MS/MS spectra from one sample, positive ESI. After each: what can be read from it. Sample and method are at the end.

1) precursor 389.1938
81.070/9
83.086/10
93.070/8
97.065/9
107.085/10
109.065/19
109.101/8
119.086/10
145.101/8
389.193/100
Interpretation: Low-mass fragments fit 145.101 C11H13+, 119.086 C9H11+, 109.101 C8H13+, 109.065 C7H9O+, 107.085 C8H11+, 97.065 C6H9O+, 93.070 C7H9+, 83.086 C6H11+, 81.070 C6H9+. Formula: undetermined. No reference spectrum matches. tR 4.6 min.

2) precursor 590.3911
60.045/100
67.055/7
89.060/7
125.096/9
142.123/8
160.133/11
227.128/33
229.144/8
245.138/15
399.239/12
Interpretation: Low-mass fragments fit 160.133 C8H18NO2+, 142.123 C8H16NO+, 125.096 C8H13O+, 89.060 C4H9O2+, 67.055 C5H7+, 60.045 C2H6NO+. Ranked ion formulas (unconfirmed): C30H56NO10+ (100% of fragment height). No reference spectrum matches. tR 4.6 min.

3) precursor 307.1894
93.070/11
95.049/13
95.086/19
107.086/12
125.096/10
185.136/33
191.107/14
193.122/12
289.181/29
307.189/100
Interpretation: Low-mass fragments fit 125.096 C8H13O+, 107.086 C8H11+, 95.086 C7H11+, 95.049 C6H7O+, 93.070 C7H9+. Formula: undetermined. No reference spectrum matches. tR 4.6 min.

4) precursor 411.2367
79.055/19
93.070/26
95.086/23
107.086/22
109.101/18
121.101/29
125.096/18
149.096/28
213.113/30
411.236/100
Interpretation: Ranked ion formulas (unconfirmed): C22H35O7+ (97% of fragment height). If right, neutral C22H34O7, [M+H]+. Under C22H35O7+: peaks explained: 213.113 C11H17O4+, 149.096 C10H13O+, 125.096 C8H13O+, 121.101 C9H13+, 109.101 C8H13+, 107.086 C8H11+, 95.086 C7H11+, 93.070 C7H9+, 79.055 C6H7+. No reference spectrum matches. tR 4.6 min.

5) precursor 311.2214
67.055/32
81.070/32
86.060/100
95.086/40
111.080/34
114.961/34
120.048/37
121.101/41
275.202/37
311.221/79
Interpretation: Ion formula C18H31O4+; adduct and structure open. tR 4.6 min.
Annotated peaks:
- 311.221: C18H31O4+ (precursor)
- 121.101: C9H13+
- 111.080: C7H11O+
- 95.086: C7H11+
- 81.070: C6H9+
- 67.055: C5H7+

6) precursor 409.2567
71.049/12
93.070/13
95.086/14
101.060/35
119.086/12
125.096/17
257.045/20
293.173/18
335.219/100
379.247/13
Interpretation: Neutral losses: CH2O to 379.247. Low-mass fragments fit 125.096 C8H13O+, 119.086 C9H11+, 101.060 C5H9O2+, 95.086 C7H11+, 93.070 C7H9+, 71.049 C4H7O+. Ranked ion formulas (unconfirmed): C21H36F3O4+ (94% of fragment height). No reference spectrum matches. tR 4.6 min.

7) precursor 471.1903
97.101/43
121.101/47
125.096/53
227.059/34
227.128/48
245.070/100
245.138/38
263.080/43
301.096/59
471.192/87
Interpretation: Low-mass fragments fit 125.096 C8H13O+, 121.101 C9H13+, 97.101 C7H13+. Formula: undetermined. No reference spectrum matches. tR 4.6 min.

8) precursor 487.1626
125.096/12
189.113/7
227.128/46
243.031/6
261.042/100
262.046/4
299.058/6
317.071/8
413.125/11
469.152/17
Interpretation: Neutral losses: H2O to 469.152. Low-mass fragments fit 125.096 C8H13O+. Ranked ion formulas (unconfirmed): C29H24N2NaO4+ (90% of fragment height). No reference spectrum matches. tR 4.6 min.

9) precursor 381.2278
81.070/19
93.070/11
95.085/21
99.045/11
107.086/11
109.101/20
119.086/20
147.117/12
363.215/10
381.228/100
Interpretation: Best ion formula, uncertain: C21H33O6+. tR 4.6 min.
Annotated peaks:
- 381.228: C21H33O6+ (precursor)
- 147.117: C11H15+
- 119.086: C9H11+
- 109.101: C8H13+
- 107.086: C8H11+
- 99.045: C5H7O2+
- 95.085: C7H11+
- 93.070: C7H9+
- 81.070: C6H9+

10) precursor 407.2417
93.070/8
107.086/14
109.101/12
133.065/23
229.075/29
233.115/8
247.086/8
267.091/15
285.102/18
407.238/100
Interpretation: Low-mass fragments fit 109.101 C8H13+, 107.086 C8H11+, 93.070 C7H9+. Formula: undetermined. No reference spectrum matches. tR 4.7 min.

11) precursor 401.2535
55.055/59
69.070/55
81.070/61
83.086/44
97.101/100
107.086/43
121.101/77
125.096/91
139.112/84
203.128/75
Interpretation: Likely formula C21H36O7 ([M+H]+, ion C21H37O7+). This scan alone may not settle the call. tR 4.7 min.
Annotated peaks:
- 203.128: C10H19O4+
- 139.112: C9H15O+
- 125.096: C8H13O+
- 121.101: C9H13+
- 107.086: C8H11+
- 97.101: C7H13+
- 83.086: C6H11+
- 81.070: C6H9+
- 69.070: C5H9+
- 55.055: C4H7+

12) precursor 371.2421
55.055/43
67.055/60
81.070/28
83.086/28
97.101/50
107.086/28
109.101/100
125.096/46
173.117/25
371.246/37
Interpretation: Likely formula C20H34O6 ([M+H]+, ion C20H35O6+). tR 4.7 min.
Annotated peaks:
- 371.246: C20H35O6+ (precursor)
- 173.117: C9H17O3+
- 125.096: C8H13O+
- 109.101: C8H13+
- 107.086: C8H11+
- 97.101: C7H13+
- 83.086: C6H11+
- 81.070: C6H9+
- 67.055: C5H7+
- 55.055: C4H7+

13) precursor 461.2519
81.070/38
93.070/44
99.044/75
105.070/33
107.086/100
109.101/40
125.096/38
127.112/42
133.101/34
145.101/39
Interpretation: Best ion formula, uncertain: C26H37O7+. This scan alone may not settle the call. tR 4.7 min.
Annotated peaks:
- 145.101: C11H13+
- 133.101: C10H13+
- 127.112: C8H15O+
- 125.096: C8H13O+
- 109.101: C8H13+
- 107.086: C8H11+
- 105.070: C8H9+
- 99.044: C5H7O2+
- 93.070: C7H9+
- 81.070: C6H9+

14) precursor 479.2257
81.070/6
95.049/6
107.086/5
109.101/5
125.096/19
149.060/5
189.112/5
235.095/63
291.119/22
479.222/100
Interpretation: Low-mass fragments fit 125.096 C8H13O+, 109.101 C8H13+, 107.086 C8H11+, 95.049 C6H7O+, 81.070 C6H9+. Ranked ion formulas (unconfirmed): C23H36NaO9+ (100% of fragment height). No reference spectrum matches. tR 4.7 min.

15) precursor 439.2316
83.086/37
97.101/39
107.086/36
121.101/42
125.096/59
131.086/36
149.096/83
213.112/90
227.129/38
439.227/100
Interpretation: Low-mass fragments fit 149.096 C10H13O+, 131.086 C10H11+, 121.101 C9H13+, 107.086 C8H11+, 97.101 C7H13+, 83.086 C6H11+. Ranked ion formulas (unconfirmed): C23H35O8+ (97% of fragment height). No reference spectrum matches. tR 4.7 min.

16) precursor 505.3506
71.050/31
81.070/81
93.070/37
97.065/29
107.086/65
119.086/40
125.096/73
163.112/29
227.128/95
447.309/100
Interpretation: Best ion formula, uncertain: C30H49O6+. Likely class: Prenol lipids. tR 4.7 min.
Annotated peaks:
- 227.128: C12H19O4+
- 163.112: C11H15O+
- 125.096: C8H13O+
- 119.086: C9H11+
- 107.086: C8H11+
- 97.065: C6H9O+
- 93.070: C7H9+
- 81.070: C6H9+
- 71.050: C4H7O+

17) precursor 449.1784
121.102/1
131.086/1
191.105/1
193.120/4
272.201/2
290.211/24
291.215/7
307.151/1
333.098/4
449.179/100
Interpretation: Best ion formula, uncertain: C21H30NaO9+. This scan alone may not settle the call. tR 4.7 min.

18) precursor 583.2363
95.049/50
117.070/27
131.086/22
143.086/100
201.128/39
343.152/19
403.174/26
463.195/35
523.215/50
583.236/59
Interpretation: Best ion formula, uncertain: C26H40NaO13+. tR 4.7 min.
Annotated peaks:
- 583.236: C26H40NaO13+ (precursor)
- 523.215: C24H36NaO11+ (C2H4O2 lost)
- 463.195: C22H32NaO9+
- 403.174: C20H28NaO7+
- 343.152: C18H24NaO5+
- 201.128: C14H17O+
- 143.086: C11H11+
- 131.086: C10H11+
- 117.070: C9H9+
- 95.049: C6H7O+

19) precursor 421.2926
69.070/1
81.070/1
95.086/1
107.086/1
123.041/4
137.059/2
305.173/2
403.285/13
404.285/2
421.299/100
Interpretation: Low-mass fragments fit 107.086 C8H11+, 95.086 C7H11+, 81.070 C6H9+, 69.070 C5H9+. Formula: undetermined. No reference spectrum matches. tR 4.7 min.

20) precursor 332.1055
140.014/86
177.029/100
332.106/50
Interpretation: Best ion formula, uncertain: C12H24NNaO4PS+. tR 4.7 min.
Annotated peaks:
- 332.106: C12H24NNaO4PS+ (precursor)
- 177.029: C4H11NaO4P+

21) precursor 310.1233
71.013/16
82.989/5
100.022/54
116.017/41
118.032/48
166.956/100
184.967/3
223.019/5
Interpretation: Best ion formula, uncertain: C12H25NO4PS+. tR 4.8 min.
Structure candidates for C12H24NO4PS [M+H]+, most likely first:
- CCCCOP(=O)(OCCCC)SC=CC(=O)NC (in silico): 13%
- not listed: 87%
Annotated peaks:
- 223.019: C7H12O4PS+ (C5H13N lost)
- 166.956: C3H4O4PS+
- 118.032: C4H8NOS+
- 116.017: C4H6NOS+
- 100.022: C4H6NS+
- 82.989: H4O3P+

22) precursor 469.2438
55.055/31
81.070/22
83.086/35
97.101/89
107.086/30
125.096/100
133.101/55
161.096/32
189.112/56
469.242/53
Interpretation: Best ion formula, uncertain: C24H37O9+. tR 4.8 min.
Annotated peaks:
- 469.242: C24H37O9+ (precursor)
- 189.112: C9H17O4+
- 161.096: C11H13O+
- 133.101: C10H13+
- 125.096: C8H13O+
- 107.086: C8H11+
- 97.101: C7H13+
- 83.086: C6H11+
- 81.070: C6H9+
- 55.055: C4H7+

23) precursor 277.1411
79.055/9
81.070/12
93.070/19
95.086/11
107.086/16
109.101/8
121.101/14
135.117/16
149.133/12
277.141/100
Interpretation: Likely formula C14H22O4 ([M+Na]+, ion C14H22NaO4+). tR 4.8 min.
Annotated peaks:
- 277.141: C14H22NaO4+ (precursor)
- 149.133: C11H17+
- 135.117: C10H15+
- 121.101: C9H13+
- 109.101: C8H13+
- 107.086: C8H11+
- 95.086: C7H11+
- 93.070: C7H9+
- 81.070: C6H9+
- 79.055: C6H7+

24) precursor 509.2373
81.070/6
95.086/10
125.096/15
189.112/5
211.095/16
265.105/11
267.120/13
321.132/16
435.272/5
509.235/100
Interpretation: Low-mass fragments fit 125.096 C8H13O+, 95.086 C7H11+, 81.070 C6H9+. Formula: undetermined. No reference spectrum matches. tR 4.8 min.

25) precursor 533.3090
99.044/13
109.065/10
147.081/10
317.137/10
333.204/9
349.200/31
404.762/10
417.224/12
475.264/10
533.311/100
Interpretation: Low-mass fragments fit 99.044 C5H7O2+. Formula: undetermined. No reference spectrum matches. tR 4.8 min.

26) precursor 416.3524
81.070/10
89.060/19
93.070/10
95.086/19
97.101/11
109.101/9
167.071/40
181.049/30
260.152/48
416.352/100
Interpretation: Ion formula C27H46NO2+; adduct and structure open. This scan alone may not settle the call. tR 4.8 min.
Annotated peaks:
- 416.352: C27H46NO2+ (precursor)
- 109.101: C8H13+
- 97.101: C7H13+
- 95.086: C7H11+
- 93.070: C7H9+
- 81.070: C6H9+

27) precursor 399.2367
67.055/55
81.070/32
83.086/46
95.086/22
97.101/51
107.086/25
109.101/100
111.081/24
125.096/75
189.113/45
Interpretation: Likely formula C21H34O7 ([M+H]+, ion C21H35O7+). This scan alone may not settle the call. tR 4.8 min.
Annotated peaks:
- 189.113: C9H17O4+
- 125.096: C8H13O+
- 111.081: C7H11O+
- 109.101: C8H13+
- 107.086: C8H11+
- 97.101: C7H13+
- 95.086: C7H11+
- 83.086: C6H11+
- 81.070: C6H9+
- 67.055: C5H7+

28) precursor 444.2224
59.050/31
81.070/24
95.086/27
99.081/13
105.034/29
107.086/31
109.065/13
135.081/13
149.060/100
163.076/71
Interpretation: Likely formula C21H30O9 ([M+NH4]+, ion C21H34NO9+). tR 4.8 min.
Annotated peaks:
- 163.076: C10H11O2+
- 149.060: C9H9O2+
- 135.081: C9H11O+
- 109.065: C7H9O+
- 107.086: C8H11+
- 105.034: C7H5O+
- 99.081: C6H11O+
- 95.086: C7H11+
- 81.070: C6H9+
- 59.050: C3H7O+

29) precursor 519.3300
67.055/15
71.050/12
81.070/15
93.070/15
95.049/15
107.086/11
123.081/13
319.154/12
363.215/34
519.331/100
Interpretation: Best ion formula, uncertain: C30H47O7+. This scan alone may not settle the call. tR 4.8 min.
Structure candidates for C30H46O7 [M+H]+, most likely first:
- Cucurbitacin F, CC(C)(O)C=CC(=O)C(C)(O)C1C(O)CC2(C)C3CC=C4C(CC(O)C(O)C4(C)C)C3(C)C(=O)CC12C: 11%
- not listed: 89%
Annotated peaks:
- 519.331: C30H47O7+ (precursor)
- 319.154: C18H23O5+
- 123.081: C8H11O+
- 107.086: C8H11+
- 95.049: C6H7O+
- 93.070: C7H9+
- 81.070: C6H9+
- 71.050: C4H7O+
- 67.055: C5H7+

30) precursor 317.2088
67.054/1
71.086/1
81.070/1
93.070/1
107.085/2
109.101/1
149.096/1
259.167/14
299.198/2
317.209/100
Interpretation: Best ion formula, uncertain: C18H30NaO3+. Another ion of the same compound would help confirm this. tR 4.8 min.
Annotated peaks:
- 317.209: C18H30NaO3+ (precursor)
- 299.198: C18H28NaO2+ (H2O lost)
- 259.167: C15H24NaO2+ (C3H6O lost)
- 149.096: C10H13O+
- 109.101: C8H13+
- 107.085: C8H11+
- 93.070: C7H9+
- 81.070: C6H9+
- 71.086: C5H11+
- 67.054: C5H7+

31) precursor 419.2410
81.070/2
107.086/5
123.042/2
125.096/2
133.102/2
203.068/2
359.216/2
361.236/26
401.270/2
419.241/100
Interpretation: Best ion formula, uncertain: C22H36NaO6+. tR 4.8 min.
Annotated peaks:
- 419.241: C22H36NaO6+ (precursor)
- 361.236: C20H34NaO4+ (C2H2O2 lost)
- 203.068: C10H12NaO3+
- 133.102: C10H13+
- 125.096: C8H13O+
- 123.042: C5H8NaO2+
- 107.086: C8H11+
- 81.070: C6H9+

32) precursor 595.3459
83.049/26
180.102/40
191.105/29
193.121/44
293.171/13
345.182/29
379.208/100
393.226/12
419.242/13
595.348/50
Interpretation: Low-mass fragments fit 83.049 C5H7O+. Formula: undetermined. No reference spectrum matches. tR 4.8 min.

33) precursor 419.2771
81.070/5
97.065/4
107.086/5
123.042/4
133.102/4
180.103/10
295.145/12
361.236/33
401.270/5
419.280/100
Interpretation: Best ion formula, uncertain: C23H40NaO5+. tR 4.9 min.
Structure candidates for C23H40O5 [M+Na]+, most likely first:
- CC1CCC2C3(C)COC(C)(C)OC3CCC2(C)C12CCC(CO)(CCO)O2: 20%
- Pimilprost, CCCCC(C)CC(O)C=CC1C(O)CC2CC(CCOCC(=O)OC)CC21: 15%
- not listed: 65%
Annotated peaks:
- 419.280: C23H40NaO5+ (precursor)
- 361.236: C20H34NaO4+ (C3H6O lost)
- 133.102: C10H13+
- 123.042: C5H8NaO2+
- 107.086: C8H11+
- 97.065: C6H9O+
- 81.070: C6H9+

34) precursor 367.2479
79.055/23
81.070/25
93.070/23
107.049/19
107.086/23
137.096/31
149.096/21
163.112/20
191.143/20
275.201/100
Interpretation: A weak lead: MG 18:4;O, C21H34O5, [M+H]+. tR 4.9 min.
Annotated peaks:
- 275.201: C18H27O2+ (C3H8O3 lost)
- 191.143: C13H19O+
- 163.112: C11H15O+
- 149.096: C10H13O+
- 137.096: C9H13O+
- 107.086: C8H11+
- 107.049: C7H7O+
- 93.070: C7H9+
- 81.070: C6H9+
- 79.055: C6H7+

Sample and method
Organism or sample type: Homo sapiens
Acquired on: Q Exactive
Swab type: S2
Material: feces
Extract: 90% ethanol
Method: C18 RP-UHPLC Q Exactive positive
Study: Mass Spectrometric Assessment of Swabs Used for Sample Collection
